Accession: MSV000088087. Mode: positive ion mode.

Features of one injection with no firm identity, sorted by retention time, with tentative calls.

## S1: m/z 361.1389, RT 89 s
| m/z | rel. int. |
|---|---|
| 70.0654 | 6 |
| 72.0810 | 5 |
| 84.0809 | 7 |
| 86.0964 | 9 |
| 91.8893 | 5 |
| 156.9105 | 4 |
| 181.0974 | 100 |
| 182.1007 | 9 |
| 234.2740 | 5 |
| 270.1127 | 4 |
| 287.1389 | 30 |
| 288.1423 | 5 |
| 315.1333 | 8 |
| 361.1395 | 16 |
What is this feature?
Likely formula C18H20N2O6 ([M+H]+, ion C18H21N2O6+). (p = 0.83)

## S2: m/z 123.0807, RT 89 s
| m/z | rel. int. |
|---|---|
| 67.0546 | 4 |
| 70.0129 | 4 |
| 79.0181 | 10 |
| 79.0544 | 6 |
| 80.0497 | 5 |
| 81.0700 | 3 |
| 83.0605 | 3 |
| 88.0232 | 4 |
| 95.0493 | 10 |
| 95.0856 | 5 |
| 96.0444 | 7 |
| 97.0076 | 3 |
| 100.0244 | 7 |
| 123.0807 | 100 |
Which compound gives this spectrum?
Likely formula C8H10O ([M+H]+, ion C8H11O+).

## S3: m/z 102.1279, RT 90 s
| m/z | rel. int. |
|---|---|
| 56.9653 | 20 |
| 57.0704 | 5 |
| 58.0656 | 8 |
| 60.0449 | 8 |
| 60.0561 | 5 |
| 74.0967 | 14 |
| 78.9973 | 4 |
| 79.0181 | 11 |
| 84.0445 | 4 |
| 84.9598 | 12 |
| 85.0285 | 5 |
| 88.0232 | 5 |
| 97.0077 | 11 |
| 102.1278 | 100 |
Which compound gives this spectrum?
Likely formula C6H15N ([M+H]+, ion C6H16N+).

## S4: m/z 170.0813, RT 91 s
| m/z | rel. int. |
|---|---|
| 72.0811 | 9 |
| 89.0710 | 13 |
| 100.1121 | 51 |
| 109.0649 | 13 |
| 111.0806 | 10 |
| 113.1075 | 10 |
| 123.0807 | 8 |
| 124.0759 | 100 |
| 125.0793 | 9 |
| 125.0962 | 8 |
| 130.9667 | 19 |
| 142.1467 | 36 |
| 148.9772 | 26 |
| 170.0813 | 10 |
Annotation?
Ion formula C8H12NO3+; adduct and structure open. Much of the strong signal is not assigned to this ion.

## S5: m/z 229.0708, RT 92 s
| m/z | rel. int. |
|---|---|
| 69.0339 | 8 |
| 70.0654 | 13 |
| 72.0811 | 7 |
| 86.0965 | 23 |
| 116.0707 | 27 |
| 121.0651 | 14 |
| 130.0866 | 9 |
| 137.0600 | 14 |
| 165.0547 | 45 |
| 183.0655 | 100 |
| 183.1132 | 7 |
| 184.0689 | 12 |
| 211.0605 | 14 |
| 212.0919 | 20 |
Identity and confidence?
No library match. No formula scored well. Precursor loses H2O to 211.0605, CH2O2 to 183.0655, CH2O2 + H2O to 165.0547. Low-mass fragments fit 137.0600 C8H9O2+, 121.0651 C8H9O+, 70.0654 C4H8N+.

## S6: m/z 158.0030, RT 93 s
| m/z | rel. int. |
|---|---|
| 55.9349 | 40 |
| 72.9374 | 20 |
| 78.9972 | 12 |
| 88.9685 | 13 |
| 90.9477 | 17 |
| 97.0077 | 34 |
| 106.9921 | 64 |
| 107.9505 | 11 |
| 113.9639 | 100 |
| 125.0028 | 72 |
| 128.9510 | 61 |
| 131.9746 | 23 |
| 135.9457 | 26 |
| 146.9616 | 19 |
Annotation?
Likely inorganic or metal-containing ion. This scan alone may not settle the call. (p = 0.78)

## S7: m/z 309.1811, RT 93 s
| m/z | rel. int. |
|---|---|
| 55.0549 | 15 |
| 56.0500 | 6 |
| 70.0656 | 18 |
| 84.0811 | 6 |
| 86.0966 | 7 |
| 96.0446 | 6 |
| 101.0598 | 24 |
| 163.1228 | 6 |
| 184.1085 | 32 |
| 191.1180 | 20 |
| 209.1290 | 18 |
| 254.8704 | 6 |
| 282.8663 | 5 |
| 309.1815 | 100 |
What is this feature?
Ion formula C16H25N2O4+; adduct and structure open. This scan alone may not settle the call. (p = 0.96)

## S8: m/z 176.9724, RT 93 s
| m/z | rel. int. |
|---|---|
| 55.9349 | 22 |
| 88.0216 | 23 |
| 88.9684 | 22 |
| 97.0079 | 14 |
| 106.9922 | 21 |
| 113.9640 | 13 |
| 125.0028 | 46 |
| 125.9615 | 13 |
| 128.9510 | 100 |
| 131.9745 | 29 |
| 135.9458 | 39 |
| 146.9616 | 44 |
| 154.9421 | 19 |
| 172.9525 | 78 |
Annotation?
Likely inorganic or metal-containing ion. (p = 0.80)

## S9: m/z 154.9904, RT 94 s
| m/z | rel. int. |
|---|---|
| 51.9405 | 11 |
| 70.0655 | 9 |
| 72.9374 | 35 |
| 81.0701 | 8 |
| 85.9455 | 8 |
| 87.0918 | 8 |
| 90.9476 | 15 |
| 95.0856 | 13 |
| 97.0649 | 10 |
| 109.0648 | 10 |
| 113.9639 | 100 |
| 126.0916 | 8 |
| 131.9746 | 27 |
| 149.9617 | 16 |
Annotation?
Likely inorganic or metal-containing ion. (p = 0.80)

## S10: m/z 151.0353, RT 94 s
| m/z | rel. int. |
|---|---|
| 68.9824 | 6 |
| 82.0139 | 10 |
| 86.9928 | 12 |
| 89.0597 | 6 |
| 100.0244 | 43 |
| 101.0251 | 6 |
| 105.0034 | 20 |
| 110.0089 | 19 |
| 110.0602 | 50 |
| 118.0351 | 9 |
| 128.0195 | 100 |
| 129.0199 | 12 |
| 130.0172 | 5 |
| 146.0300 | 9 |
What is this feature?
Reads as magnesium adduct ion (MgC5H7N2O2+). This scan alone may not settle the call. (p = 0.77)

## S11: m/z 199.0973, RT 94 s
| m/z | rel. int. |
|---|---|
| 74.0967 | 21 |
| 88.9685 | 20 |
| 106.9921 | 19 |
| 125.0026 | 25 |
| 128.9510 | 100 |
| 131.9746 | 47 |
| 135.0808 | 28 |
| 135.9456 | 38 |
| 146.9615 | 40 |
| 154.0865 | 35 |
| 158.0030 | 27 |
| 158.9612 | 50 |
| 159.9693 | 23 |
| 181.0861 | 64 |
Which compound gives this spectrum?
Best ion formula, uncertain: C10H15O4+. Another ion of the same compound would help confirm this. Much of the strong signal is not assigned to this ion.

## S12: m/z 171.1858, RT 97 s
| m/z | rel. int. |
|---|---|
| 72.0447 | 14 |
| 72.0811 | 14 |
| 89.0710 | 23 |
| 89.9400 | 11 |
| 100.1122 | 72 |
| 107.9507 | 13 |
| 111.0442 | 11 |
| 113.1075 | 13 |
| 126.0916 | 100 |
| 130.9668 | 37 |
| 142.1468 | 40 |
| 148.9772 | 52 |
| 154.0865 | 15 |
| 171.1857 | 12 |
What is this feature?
Likely formula C10H22N2 ([M+H]+, ion C10H23N2+). Much of the strong signal is not assigned to this ion.

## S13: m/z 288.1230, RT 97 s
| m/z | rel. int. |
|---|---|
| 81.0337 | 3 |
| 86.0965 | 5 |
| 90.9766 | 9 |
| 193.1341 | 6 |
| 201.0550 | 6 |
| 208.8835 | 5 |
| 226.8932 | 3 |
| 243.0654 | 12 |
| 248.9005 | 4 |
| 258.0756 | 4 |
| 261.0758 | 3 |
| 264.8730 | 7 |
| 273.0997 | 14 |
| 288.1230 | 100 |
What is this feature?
Best ion formula, uncertain: C16H18NO4+. This scan alone may not settle the call.

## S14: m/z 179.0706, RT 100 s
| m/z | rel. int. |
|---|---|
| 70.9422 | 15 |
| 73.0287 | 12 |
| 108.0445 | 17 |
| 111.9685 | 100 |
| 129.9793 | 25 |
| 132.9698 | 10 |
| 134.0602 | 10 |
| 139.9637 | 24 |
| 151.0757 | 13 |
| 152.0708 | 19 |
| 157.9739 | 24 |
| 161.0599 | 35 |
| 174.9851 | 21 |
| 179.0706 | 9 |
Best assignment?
Ion formula C10H11O3+; adduct and structure open. May be an in-source fragment. Much of the strong signal is not assigned to this ion.

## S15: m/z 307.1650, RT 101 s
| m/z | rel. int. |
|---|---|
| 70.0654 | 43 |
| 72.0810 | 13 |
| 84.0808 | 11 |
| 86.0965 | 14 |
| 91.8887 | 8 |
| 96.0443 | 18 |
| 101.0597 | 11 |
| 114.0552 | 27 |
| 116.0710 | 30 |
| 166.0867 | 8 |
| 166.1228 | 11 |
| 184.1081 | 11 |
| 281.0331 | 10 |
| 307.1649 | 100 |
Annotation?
Best ion formula, uncertain: C16H23N2O4+. (p = 0.79)

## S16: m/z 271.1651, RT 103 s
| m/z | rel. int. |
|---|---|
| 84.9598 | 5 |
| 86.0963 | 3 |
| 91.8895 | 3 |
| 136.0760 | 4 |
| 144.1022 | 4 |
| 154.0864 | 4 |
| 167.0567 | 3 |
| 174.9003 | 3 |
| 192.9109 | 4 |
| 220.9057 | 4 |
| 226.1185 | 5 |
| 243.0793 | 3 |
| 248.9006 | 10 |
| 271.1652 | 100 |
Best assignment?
Best ion formula, uncertain: C13H23N2O4+. Another ion of the same compound would help confirm this.

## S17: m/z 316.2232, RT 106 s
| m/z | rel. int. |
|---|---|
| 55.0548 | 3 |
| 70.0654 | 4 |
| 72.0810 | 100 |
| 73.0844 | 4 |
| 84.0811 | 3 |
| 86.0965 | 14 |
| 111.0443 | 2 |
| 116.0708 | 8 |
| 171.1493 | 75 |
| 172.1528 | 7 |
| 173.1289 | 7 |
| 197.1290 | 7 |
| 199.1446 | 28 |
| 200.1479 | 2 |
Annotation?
Likely CC(C)C(N)C(=O)NC(C(=O)NC(C(=O)O)C(C)C)C(C)C or a close isomer (C15H29N3O4, [M+H]+). Class: Polypeptides. (p = 0.71).
Chance of each structure for C15H29N3O4 [M+H]+: CC(C)C(N)C(=O)NC(C(=O)NC(C(=O)O)C(C)C)C(C)C 71%; none of these 29%

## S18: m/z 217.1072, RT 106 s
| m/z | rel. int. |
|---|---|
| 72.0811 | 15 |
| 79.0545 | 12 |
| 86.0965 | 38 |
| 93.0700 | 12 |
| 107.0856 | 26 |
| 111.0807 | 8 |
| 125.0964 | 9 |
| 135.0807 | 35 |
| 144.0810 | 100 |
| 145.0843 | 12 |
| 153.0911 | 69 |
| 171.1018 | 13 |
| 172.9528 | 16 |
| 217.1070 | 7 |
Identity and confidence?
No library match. No formula scored well. Precursor loses CH2O2 to 171.1018, CH2O2 + H2O to 153.0911. Low-mass fragments fit 144.0810 C10H10N+, 107.0856 C8H11+, 86.0965 C5H12N+. Possible markers: 86.0965 (leucine or isoleucine immonium).

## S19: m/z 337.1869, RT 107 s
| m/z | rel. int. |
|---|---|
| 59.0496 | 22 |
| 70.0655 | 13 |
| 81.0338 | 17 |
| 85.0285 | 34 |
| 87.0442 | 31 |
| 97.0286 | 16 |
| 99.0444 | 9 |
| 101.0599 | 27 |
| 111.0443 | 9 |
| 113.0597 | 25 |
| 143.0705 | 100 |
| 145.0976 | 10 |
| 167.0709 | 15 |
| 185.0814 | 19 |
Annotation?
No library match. Formula candidates: C16H25N4O4+ 0.64. The first would be C16H24N4O4 as [M+H]+. Low-mass fragments fit 143.0705 C7H11O3+, 87.0442 C4H7O2+, 85.0285 C4H5O2+.

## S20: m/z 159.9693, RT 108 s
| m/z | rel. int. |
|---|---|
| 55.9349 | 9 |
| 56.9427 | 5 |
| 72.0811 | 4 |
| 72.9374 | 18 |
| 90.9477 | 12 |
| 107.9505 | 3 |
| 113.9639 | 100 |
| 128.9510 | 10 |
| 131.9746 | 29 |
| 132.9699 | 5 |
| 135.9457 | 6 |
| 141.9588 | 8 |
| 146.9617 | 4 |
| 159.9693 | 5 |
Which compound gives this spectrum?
Likely inorganic or metal-containing ion. (p = 0.80)

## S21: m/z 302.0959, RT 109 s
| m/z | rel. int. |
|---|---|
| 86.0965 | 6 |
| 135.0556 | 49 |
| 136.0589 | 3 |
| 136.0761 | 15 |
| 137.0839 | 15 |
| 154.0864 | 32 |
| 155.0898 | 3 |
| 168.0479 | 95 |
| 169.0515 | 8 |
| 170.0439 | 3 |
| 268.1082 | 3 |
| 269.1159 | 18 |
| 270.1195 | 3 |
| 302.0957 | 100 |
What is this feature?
[M+H]+ of C15H15N3O2S; best candidate, uncertain: Cc1c[nH]c(CSc2nc3ccc(O)cc3[nH]2)c(C)c1=O. Class: Benzimidazoles. (p = 0.58).
Chance of each structure for C15H15N3O2S [M+H]+: Cc1c[nH]c(CSc2nc3ccc(O)cc3[nH]2)c(C)c1=O 58%; COc1ccnc(CSc2nc3c(O)cccc3[nH]2)c1C (in silico) 4%; none of these 38%

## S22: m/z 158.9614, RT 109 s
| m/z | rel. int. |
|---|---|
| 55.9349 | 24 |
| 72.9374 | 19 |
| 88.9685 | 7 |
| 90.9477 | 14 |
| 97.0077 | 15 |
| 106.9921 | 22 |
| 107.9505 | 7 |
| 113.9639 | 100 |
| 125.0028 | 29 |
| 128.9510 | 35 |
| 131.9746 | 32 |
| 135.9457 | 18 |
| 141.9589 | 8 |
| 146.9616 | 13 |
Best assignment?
Likely inorganic or metal-containing ion. (p = 0.80)

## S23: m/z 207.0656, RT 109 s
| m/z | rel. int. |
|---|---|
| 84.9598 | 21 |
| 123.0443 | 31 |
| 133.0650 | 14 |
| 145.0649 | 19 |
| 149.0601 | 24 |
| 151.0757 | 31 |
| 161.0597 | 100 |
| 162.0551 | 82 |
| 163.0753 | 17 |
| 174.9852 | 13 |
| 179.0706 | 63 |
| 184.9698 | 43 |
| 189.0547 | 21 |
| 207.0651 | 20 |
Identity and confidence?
Best ion formula, uncertain: C11H11O4+. (p = 0.69)

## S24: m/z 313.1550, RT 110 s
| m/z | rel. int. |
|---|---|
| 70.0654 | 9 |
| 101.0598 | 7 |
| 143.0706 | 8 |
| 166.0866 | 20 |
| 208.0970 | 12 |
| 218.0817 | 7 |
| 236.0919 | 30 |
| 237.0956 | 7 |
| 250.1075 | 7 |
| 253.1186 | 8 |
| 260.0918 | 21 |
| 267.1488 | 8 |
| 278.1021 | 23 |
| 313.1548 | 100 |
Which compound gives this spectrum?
Likely formula C18H20N2O3 ([M+H]+, ion C18H21N2O3+). Class: Carboxylic acids and derivatives. This scan alone may not settle the call. (p = 0.86).
Chance of each structure for C18H20N2O3 [M+H]+: Phe-Phe, NC(Cc1ccccc1)C(=O)NC(Cc1ccccc1)C(=O)O 38%; none of these 62%

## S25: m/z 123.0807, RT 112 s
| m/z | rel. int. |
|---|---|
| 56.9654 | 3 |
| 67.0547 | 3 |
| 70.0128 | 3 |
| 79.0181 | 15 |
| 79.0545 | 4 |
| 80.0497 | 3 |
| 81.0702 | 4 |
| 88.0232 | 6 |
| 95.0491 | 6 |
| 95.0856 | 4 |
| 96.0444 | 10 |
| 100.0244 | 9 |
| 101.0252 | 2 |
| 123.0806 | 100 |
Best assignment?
Likely formula C8H10O ([M+H]+, ion C8H11O+).

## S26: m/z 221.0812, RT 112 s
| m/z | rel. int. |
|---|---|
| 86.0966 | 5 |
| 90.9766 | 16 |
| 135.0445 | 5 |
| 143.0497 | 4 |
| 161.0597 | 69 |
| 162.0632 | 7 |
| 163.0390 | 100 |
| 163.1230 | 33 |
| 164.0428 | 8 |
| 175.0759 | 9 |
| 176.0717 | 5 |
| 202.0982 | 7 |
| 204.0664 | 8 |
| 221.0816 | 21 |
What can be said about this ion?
[M+H]+ of C12H12O4; best candidate, uncertain: hispolon, CC(=O)C=C(O)C=Cc1ccc(O)c(O)c1. (p = 0.64).
Chance of each structure for C12H12O4 [M+H]+: hispolon, CC(=O)C=C(O)C=Cc1ccc(O)c(O)c1 64%; none of these 36%

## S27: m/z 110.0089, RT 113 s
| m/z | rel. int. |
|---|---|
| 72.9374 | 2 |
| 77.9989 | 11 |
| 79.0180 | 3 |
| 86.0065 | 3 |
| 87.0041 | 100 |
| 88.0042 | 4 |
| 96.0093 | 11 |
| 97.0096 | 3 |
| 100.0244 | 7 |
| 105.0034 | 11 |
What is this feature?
Reads as magnesium adduct ion (MgC3H4NO2+). (p = 0.94)

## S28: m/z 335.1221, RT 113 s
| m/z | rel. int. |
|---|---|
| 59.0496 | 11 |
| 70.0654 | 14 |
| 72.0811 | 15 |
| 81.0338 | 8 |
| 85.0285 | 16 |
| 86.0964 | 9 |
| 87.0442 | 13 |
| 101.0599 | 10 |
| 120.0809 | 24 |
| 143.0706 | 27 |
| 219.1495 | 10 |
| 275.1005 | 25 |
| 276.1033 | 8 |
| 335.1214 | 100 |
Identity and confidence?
Best ion formula, uncertain: C14H20N2NaO6+. This scan alone may not settle the call. (p = 0.72)

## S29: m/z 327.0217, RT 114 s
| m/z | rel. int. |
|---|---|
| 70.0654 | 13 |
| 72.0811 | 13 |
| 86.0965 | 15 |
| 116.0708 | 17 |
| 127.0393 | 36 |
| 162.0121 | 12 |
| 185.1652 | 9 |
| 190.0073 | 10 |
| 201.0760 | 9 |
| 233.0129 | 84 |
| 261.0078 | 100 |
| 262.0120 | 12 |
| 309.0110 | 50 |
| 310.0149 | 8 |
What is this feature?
[M+H]+ of C11H10N4O4S2, probably Hirudonucleodisulfide b, CSc1c(C(O)CO)sc2nc3[nH]c(=O)[nH]c(=O)c3nc12. Class: Pteridines and derivatives. (p = 0.73).
Chance of each structure for C11H10N4O4S2 [M+H]+: Hirudonucleodisulfide b, CSc1c(C(O)CO)sc2nc3[nH]c(=O)[nH]c(=O)c3nc12 73%; none of these 27%
